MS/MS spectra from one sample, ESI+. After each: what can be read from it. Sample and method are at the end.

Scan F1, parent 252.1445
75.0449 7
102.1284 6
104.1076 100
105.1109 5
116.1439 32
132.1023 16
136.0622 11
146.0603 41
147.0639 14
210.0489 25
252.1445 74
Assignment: Ion C10H22NO6+, likely [M]+ of C10H22NO6; structure open. This scan alone may not settle the call. Estimated probability 0.73. Eluted at 1.7 min.
Peak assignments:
  252.1445 C10H22NO6+ (precursor)
  136.0622 C4H10NO4+
  132.1023 C6H14NO2+
  116.1439 C7H18N+
  104.1076 C5H14NO+
  102.1284 C6H16N+
  75.0449 C3H7O2+
Structure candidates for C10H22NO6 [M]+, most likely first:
  C[N+](C)(C)CCOC(=O)C(O)C(O)C(O)CO (in silico), p=0.14
  none of these, p=0.86

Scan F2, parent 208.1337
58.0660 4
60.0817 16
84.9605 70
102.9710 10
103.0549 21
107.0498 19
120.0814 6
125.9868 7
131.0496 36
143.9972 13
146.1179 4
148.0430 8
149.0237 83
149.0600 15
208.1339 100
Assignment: The ion is C12H18NO2+. This scan alone may not settle the call. Eluted at 1.7 min.

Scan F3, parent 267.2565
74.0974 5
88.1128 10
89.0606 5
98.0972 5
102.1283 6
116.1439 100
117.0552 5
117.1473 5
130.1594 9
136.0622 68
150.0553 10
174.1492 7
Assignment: Small ions: 130.1594 C8H20N+, 116.1439 C7H18N+, 102.1283 C6H16N+, 88.1128 C5H14N+. Eluted at 1.7 min.

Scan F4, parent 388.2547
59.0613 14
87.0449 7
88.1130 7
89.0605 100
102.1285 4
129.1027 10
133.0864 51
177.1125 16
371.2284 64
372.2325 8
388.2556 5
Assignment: Likely Octaethylene glycol, OCCOCCOCCOCCOCCOCCOCCOCCO (C16H34O9, [M+NH4]+). Class: Organooxygen compounds. Estimated probability 0.89. Eluted at 1.7 min.
Peak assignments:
  388.2556 C16H38NO9+ (precursor)
  371.2284 C16H35O9+ (NH3 lost)
  177.1125 C8H17O4+ (*CCOCCOCCOCCO)
  133.0864 C6H13O3+ (*CCOCCOCCO)
  89.0605 C4H9O2+ (*CCOCCO)
  87.0449 C4H7O2+
Structure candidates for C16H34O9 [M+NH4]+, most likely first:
  Octaethylene glycol, OCCOCCOCCOCCOCCOCCOCCOCCO, p=0.89
  none of these, p=0.11

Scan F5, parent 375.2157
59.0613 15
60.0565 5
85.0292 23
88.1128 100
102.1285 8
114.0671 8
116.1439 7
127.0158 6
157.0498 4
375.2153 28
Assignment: The ion is C22H31O5+. This scan alone may not settle the call. Much of the strong signal is not assigned to this ion. Eluted at 1.7 min.

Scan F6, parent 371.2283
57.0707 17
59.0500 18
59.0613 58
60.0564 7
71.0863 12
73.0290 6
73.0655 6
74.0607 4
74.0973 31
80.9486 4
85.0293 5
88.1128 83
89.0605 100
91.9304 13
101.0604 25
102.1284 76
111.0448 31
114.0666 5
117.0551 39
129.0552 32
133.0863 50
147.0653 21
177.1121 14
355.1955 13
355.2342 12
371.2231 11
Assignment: Tentatively Octaethylene glycol, OCCOCCOCCOCCOCCOCCOCCOCCO (C16H34O9, [M+H]+). Estimated probability 0.59. Eluted at 1.7 min.
Peak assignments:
  177.1121 C8H17O4+
  147.0653 C6H11O4+
  133.0863 C6H13O3+
  129.0552 C6H9O3+
  117.0551 C5H9O3+
  111.0448 C6H7O2+
  101.0604 C5H9O2+
  89.0605 C4H9O2+
  85.0293 C4H5O2+
  73.0655 C4H9O+
  73.0290 C3H5O2+
  71.0863 C5H11+
  59.0500 C3H7O+
  57.0707 C4H9+
Structure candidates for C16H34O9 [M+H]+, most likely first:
  Octaethylene glycol, OCCOCCOCCOCCOCCOCCOCCOCCO, p=0.59
  none of these, p=0.41

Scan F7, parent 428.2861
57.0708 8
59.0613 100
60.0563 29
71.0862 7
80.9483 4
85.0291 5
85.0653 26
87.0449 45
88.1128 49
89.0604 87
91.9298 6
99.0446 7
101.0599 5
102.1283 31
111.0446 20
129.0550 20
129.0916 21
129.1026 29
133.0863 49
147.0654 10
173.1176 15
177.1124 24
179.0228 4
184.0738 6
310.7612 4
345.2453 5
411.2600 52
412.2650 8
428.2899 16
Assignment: Best ion formula, uncertain: C19H42NO9+. Estimated probability 0.86. Eluted at 1.8 min.
Peak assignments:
  428.2899 C19H42NO9+ (precursor)
  411.2600 C19H39O9+ (NH3 lost)
  177.1124 C8H17O4+
  173.1176 C9H17O3+
  147.0654 C6H11O4+
  133.0863 C6H13O3+
  129.0916 C7H13O2+
  129.0550 C6H9O3+
  111.0446 C6H7O2+
  101.0599 C5H9O2+
  99.0446 C5H7O2+
  89.0604 C4H9O2+
  87.0449 C4H7O2+
  85.0653 C5H9O+
  85.0291 C4H5O2+
  71.0862 C5H11+
  57.0708 C4H9+

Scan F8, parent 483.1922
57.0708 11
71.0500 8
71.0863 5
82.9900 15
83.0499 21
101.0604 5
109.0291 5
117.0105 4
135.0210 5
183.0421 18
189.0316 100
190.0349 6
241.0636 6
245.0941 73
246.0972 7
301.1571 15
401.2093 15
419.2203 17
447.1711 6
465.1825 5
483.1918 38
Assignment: Likely metal adduct ion. Estimated probability 0.58. Eluted at 1.8 min.

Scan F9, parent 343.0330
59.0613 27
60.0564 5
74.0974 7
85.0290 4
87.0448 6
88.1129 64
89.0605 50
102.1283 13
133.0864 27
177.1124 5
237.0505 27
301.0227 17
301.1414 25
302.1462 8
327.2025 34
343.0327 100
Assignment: Precursor loses C2H2O to 301.0227. Small ions: 102.1283 C6H16N+, 89.0605 C4H9O2+, 88.1129 C5H14N+, 87.0448 C4H7O2+, 85.0290 C4H5O2+, 74.0974 C4H12N+, 59.0613 C2H7N2+. Eluted at 1.8 min.

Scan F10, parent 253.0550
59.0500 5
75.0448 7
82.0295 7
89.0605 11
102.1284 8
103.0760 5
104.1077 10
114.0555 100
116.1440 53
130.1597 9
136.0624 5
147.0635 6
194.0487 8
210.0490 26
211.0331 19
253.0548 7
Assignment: Best ion formula, uncertain: C7H10N4NaO5+. Another ion of the same compound would help confirm this. Estimated probability 0.72. Eluted at 1.8 min.
Peak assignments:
  253.0548 C7H10N4NaO5+ (precursor)
  211.0331 C6H8N2NaO5+ (CH2N2 lost)
  210.0490 C6H9N3NaO4+ (HNCO lost)
  136.0624 C4H10NO4+
  114.0555 C5H8NO2+
  89.0605 C4H9O2+
  82.0295 C4H4NO+
  75.0448 C3H7O2+
  59.0500 C3H7O+

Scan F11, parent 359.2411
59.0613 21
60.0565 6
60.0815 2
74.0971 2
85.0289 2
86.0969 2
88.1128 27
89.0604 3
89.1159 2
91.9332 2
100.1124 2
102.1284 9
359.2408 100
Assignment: The ion is C17H36NaO6+. Another ion of the same compound would help confirm this. Eluted at 1.8 min.

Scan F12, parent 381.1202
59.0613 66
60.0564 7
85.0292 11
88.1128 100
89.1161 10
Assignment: Formula candidates: C19H17N4O5+ (score 0.22, explains 82%). Small ions: 88.1128 C5H14N+, 85.0292 C4H5O2+, 59.0613 C2H7N2+. Eluted at 1.8 min.

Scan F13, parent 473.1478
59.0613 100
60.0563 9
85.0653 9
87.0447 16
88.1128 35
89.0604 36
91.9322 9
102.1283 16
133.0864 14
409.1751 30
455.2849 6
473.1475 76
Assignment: Small ions: 102.1283 C6H16N+, 89.0604 C4H9O2+, 88.1128 C5H14N+, 87.0447 C4H7O2+, 59.0613 C2H7N2+. Eluted at 1.8 min.

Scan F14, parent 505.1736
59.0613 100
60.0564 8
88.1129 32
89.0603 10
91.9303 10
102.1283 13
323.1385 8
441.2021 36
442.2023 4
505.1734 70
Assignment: Small ions: 102.1283 C6H16N+, 89.0603 C4H9O2+, 88.1129 C5H14N+, 59.0613 C2H7N2+. Eluted at 1.8 min.

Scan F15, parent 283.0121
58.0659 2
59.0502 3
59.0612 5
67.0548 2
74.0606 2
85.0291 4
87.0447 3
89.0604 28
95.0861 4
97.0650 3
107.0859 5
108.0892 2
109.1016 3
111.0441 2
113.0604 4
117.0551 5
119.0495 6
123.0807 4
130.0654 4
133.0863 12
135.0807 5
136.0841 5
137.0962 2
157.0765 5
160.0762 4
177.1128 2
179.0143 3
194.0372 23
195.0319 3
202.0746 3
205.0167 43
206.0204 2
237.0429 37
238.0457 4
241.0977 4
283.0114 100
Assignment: Small ions: 117.0551 C5H9O3+, 89.0604 C4H9O2+, 87.0447 C4H7O2+, 85.0291 C4H5O2+, 59.0612 C2H7N2+, 59.0502 C3H7O+. Eluted at 1.8 min.

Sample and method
Sample origin: Homo sapiens
Mass spectrometer: Q-Exactive
Preparation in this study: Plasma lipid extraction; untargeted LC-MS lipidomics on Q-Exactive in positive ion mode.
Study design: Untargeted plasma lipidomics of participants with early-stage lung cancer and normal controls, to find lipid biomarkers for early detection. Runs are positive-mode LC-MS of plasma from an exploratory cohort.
This injection: material: plasma; clinical group: normal control; method: positive mode LC-MS, Q-Exactive
Study: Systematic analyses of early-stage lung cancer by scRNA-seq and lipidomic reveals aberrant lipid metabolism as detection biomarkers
